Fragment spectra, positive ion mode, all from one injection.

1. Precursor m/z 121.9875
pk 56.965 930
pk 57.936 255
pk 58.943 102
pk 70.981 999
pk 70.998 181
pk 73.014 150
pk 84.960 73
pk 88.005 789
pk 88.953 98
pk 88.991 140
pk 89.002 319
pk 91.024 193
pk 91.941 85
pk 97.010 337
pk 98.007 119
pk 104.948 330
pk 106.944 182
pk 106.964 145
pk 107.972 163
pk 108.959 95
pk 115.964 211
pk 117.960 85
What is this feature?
Likely inorganic or metal-containing ion. Estimated probability 0.80. RT = 2 s

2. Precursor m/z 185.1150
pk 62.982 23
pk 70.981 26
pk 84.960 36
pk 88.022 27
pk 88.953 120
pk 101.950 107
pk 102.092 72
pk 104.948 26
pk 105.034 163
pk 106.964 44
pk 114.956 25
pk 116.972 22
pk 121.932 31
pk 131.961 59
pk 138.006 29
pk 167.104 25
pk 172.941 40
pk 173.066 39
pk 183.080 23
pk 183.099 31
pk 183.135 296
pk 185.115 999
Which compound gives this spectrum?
No confident match or formula. RT = 2 s

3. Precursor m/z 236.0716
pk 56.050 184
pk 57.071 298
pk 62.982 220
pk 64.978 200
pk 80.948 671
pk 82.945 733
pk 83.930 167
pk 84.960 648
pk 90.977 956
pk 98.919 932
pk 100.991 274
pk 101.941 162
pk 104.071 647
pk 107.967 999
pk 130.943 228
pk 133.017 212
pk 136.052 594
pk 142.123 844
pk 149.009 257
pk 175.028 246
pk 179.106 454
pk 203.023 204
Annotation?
Fragments with one fitting formula: 104.071 C4H10NO2+, 56.050 C3H6N+. RT = 2 s

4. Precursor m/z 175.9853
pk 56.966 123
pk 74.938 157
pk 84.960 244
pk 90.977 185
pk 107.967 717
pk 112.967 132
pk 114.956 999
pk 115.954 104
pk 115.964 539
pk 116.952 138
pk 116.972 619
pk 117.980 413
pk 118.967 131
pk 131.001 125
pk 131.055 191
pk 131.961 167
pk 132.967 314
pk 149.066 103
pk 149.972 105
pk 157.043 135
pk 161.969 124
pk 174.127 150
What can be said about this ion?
Likely inorganic or metal-containing ion. Estimated probability 0.80. RT = 3 s

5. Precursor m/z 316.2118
pk 62.061 61 [C2H8NO+]
pk 80.948 60
pk 90.977 59
pk 102.092 999 [C5H12NO+]
pk 103.095 44
pk 116.107 63 [C6H14NO+]
pk 123.117 238 [C9H15+ loss of C7H15NO5]
pk 164.920 200
pk 176.092 41 [C7H14NO4+ loss of C9H16O]
pk 181.023 79
pk 216.123 161 [C10H18NO4+ loss of C6H12O]
pk 316.213 249 [C16H30NO5+ precursor]
Identity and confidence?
C16H30NO5+; most likely C16H29NO5 as [M+H]+. No structure assigned. Estimated probability 0.86. RT = 3 s.
Structure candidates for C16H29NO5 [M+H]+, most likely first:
- COC(=O)CCC(=O)OCCN1C(C)(C)CC(O)CC1(C)C (48%)
- C=C(CC(=O)OC)OOCCN1C(C)(C)CC(O)CC1(C)C (11%)
- CC(=O)OCC1COC2(CC(C)(C)N(CCO)C(C)(C)C2)O1 (3%)
- none of these (38%)

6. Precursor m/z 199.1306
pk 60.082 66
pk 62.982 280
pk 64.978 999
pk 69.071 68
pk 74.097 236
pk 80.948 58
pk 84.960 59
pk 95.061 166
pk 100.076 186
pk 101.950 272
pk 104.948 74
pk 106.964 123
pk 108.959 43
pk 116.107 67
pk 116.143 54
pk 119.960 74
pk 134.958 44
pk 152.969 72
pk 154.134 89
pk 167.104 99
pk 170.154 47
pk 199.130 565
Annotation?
Fragments with one fitting formula: 154.134 C8H16N3+, 74.097 C4H12N+. RT = 4 s

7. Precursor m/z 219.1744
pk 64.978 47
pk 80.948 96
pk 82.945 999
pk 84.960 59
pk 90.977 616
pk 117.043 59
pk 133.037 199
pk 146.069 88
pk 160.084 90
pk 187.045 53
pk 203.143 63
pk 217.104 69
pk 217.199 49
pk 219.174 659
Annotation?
Ion formula C15H23O+; adduct and structure open. This scan alone may not settle the call. Some main peaks are unassigned, so the spectrum may be mixed. RT = 4 s

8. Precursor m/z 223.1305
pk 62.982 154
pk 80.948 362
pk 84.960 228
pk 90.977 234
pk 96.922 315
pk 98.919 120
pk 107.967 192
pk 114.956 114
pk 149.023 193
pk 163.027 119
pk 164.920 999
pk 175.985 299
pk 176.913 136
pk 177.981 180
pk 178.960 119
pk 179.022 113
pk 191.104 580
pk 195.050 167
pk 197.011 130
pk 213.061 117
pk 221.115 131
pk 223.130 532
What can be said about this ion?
Precursor loses CH4O to 191.104. RT = 5 s

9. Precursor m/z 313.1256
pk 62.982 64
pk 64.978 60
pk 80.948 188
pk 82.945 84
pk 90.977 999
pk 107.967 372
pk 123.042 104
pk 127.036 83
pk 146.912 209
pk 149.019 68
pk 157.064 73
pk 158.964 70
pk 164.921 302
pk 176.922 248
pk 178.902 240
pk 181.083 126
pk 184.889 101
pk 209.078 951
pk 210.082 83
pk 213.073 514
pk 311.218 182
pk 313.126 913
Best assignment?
C13H22NaO7+; most likely C13H22O7 as [M+Na]+. No structure assigned. Some main peaks are unassigned, so the spectrum may be mixed. RT = 5 s

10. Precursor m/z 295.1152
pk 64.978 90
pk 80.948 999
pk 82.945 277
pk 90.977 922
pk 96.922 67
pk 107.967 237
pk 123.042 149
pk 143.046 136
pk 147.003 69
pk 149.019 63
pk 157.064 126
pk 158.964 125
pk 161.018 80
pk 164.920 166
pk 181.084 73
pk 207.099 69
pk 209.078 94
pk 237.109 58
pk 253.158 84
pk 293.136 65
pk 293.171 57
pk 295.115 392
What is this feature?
Ion formula C13H20NaO6+; adduct and structure open. Another ion of the same compound would help confirm this. Some main peaks are unassigned, so the spectrum may be mixed. RT = 5 s

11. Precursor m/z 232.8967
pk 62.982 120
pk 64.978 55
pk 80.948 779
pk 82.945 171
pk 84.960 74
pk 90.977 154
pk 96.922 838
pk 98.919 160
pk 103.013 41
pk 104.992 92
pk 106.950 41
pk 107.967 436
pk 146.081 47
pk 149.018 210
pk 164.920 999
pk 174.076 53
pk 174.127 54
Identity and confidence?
Likely inorganic or metal-containing ion. Estimated probability 0.80. RT = 6 s

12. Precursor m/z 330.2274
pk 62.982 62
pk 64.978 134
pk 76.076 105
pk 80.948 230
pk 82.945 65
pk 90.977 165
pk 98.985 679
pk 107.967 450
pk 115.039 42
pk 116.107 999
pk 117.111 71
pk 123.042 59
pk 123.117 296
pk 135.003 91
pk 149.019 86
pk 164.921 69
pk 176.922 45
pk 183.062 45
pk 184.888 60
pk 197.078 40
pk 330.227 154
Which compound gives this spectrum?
Tentative composition C17H32NO5+. Some main peaks are unassigned, so the spectrum may be mixed. RT = 6 s

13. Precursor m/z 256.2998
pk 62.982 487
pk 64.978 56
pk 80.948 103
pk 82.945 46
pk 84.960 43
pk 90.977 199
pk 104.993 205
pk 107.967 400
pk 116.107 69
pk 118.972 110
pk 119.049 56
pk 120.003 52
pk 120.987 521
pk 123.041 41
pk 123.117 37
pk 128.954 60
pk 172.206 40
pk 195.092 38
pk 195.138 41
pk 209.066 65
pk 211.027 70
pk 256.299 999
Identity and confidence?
Unassigned. RT = 6 s

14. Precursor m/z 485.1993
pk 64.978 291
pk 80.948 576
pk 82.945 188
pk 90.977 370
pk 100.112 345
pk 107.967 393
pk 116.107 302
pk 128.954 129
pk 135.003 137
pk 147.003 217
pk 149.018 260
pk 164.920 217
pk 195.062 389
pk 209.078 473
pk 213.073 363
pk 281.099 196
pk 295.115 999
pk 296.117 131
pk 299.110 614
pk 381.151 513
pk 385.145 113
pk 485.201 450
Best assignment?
C21H34NaO11+; most likely C21H34O11 as [M+Na]+. No structure assigned. RT = 7 s

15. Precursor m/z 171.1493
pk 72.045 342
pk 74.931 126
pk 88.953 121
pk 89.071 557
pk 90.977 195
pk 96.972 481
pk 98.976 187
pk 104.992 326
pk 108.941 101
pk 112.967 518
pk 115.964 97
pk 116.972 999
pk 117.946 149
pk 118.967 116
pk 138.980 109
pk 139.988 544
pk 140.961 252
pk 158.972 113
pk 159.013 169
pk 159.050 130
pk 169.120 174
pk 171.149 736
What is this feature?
Ion formula C9H19N2O+; adduct and structure open. This scan alone may not settle the call. Some main peaks are unassigned, so the spectrum may be mixed. RT = 7 s

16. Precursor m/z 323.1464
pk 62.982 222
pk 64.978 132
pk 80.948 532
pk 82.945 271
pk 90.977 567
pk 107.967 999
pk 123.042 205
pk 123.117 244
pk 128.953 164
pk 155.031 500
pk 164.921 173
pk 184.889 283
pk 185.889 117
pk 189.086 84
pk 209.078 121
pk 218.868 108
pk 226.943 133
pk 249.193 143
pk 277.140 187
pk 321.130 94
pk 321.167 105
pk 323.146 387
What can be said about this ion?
Tentative composition C15H24NaO6+. The call may need more than this one scan. Some main peaks are unassigned, so the spectrum may be mixed. RT = 7 s

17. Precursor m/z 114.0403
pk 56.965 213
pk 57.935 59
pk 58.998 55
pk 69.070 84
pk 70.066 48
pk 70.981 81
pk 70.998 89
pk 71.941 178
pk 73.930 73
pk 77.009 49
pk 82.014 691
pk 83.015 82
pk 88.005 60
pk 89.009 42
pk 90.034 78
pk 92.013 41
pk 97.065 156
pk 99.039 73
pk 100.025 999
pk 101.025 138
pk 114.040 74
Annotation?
Probably not a sample metabolite as such: magnesium adduct ion, MgC3H8NO2+. Estimated probability 0.73. RT = 8 s

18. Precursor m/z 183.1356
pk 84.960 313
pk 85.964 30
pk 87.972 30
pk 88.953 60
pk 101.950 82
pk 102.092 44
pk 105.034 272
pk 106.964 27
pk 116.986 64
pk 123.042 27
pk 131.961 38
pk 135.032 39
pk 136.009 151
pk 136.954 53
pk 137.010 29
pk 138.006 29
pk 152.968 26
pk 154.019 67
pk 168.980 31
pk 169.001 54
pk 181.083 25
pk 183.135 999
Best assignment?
No confident match or formula. RT = 9 s

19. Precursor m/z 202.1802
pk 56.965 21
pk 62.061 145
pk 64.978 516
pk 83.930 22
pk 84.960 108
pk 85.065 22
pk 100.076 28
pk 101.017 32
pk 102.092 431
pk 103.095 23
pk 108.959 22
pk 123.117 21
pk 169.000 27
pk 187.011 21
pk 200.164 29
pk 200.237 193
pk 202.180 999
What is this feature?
Ion formula C11H24NO2+; adduct and structure open. RT = 11 s

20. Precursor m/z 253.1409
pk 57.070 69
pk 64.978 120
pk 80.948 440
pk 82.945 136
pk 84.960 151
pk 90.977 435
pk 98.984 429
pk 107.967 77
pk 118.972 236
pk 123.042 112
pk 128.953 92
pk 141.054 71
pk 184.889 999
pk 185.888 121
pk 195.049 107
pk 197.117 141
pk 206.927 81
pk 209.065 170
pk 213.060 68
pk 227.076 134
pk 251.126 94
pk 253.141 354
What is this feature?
Tentative composition C12H22NaO4+. The call may need more than this one scan. Some main peaks are unassigned, so the spectrum may be mixed. RT = 11 s

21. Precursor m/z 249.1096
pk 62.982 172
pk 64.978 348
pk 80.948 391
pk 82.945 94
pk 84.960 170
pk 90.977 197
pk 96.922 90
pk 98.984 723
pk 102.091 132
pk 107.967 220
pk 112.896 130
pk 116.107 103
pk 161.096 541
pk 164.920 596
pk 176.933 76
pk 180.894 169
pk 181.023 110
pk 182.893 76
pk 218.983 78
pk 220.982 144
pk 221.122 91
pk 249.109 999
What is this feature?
Fragments with one fitting formula: 116.107 C6H14NO+, 102.091 C5H12NO+. RT = 12 s

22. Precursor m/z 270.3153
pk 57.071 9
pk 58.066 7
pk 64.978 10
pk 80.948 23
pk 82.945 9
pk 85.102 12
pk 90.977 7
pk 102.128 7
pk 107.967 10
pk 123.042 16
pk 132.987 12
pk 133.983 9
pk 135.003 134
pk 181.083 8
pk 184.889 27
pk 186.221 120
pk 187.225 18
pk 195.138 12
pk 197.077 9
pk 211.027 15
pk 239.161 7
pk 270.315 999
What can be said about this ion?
Ion formula C18H40N+; adduct and structure open. RT = 12 s

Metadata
Sample origin: Nelumbo nucifera
Mass spectrometer: Q Exactive
Study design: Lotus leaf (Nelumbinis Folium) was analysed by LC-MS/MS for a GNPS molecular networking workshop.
Material: leaf
Method: Q Exactive
Title: Workshop molecular network
Keywords: Lotus leaf (Nelumbinis Folium), GNPS
Accession: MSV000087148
